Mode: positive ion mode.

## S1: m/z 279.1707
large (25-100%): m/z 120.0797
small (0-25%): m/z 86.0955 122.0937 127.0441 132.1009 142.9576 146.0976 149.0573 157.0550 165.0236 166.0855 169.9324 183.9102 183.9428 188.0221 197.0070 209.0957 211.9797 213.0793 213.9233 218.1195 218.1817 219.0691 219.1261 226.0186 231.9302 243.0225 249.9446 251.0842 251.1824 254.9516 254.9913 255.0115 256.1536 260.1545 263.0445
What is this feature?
Ion C15H23N2O3+, likely [M+H]+ of C15H22N2O3; structure open. RT 1.0 min.

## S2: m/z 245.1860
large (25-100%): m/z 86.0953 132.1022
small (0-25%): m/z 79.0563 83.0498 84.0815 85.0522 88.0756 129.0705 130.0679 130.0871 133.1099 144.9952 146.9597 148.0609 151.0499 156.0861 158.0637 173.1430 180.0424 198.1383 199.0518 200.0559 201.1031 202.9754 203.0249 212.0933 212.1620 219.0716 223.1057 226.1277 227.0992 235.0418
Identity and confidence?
Ion C12H25N2O3+, likely [M+H]+ of C12H24N2O3; structure open. RT 0.7 min.

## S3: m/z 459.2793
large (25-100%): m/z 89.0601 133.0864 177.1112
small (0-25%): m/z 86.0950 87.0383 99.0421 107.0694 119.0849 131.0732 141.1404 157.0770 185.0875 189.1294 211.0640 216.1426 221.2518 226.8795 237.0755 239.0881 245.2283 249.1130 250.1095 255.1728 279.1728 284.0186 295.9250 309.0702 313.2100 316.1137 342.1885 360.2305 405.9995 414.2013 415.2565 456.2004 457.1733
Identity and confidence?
[M+H]+ of C20H42O11, probably decaethylene glycol, OCCOCCOCCOCCOCCOCCOCCOCCOCCOCCO. Likely class: Organooxygen compounds. RT 0.8 min.
Chance of each structure for C20H42O11 [M+H]+: decaethylene glycol, OCCOCCOCCOCCOCCOCCOCCOCCOCCOCCO: 0.82; not listed: 0.18

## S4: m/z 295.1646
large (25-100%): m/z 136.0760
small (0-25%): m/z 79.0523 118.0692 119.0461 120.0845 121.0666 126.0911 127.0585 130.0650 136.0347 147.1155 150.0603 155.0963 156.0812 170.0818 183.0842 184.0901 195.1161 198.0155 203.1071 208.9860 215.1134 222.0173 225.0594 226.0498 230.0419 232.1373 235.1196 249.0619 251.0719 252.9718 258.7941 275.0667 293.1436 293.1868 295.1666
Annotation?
Ion C15H23N2O4+, likely [M+H]+ of C15H22N2O4; structure open. Likely class: Carboxylic acids and derivatives. RT 0.9 min.

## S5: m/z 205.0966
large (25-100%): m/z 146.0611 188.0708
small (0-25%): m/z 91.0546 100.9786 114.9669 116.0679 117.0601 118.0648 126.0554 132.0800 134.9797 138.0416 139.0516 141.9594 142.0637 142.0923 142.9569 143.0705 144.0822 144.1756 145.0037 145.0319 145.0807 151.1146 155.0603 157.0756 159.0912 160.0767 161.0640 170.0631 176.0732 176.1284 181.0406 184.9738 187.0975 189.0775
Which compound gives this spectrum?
Neutral losses: NH3 to 188.0708. [M+H]+ of C11H12N2O2, probably Tryptophan, NC(Cc1c[nH]c2ccccc12)C(=O)O. Likely class: Indoles and derivatives. A better scan would help confirm this. RT 0.6 min.
Chance of each structure for C11H12N2O2 [M+H]+: Tryptophan, NC(Cc1c[nH]c2ccccc12)C(=O)O: 0.79; not listed: 0.21

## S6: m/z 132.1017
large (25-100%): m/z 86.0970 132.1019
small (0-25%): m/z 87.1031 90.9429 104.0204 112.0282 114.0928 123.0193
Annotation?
Neutral losses: CH2O2 to 86.0970. Ion C6H14NO2+, likely [M+H]+ of C6H13NO2; structure open. Likely class: Carboxylic acids and derivatives. A better scan would help confirm this. RT 0.6 min.
Chance of each structure for C6H13NO2 [M+H]+: Isoleucine, CCC(C)C(N)C(=O)O: 0.27; not listed: 0.73

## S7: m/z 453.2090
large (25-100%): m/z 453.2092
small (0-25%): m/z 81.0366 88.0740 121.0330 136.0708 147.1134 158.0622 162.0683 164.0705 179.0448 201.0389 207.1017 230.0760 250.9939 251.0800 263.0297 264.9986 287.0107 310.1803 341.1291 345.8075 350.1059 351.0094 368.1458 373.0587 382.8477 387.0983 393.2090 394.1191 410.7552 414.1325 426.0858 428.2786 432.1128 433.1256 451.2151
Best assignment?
Tentative composition C24H31F2O6+. A better scan would help confirm this. RT 0.7 min.

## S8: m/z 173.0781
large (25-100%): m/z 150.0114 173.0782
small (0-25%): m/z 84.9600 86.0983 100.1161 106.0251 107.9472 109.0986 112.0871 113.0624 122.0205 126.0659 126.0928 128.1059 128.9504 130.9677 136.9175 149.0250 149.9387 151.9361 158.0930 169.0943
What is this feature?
Small ions: 126.0659 C5H8N3O+, 112.0871 C5H10N3+. No formula scored well. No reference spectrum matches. RT 0.6 min.

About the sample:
Organism or sample type: Homo sapiens
MS platform: maXis
Preparation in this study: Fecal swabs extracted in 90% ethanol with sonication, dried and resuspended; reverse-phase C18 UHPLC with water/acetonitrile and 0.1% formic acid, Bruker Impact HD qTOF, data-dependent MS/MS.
Extract: 90% ethanol
Material: feces (swab extract)
Dataset: AMG 500 09202016
Repository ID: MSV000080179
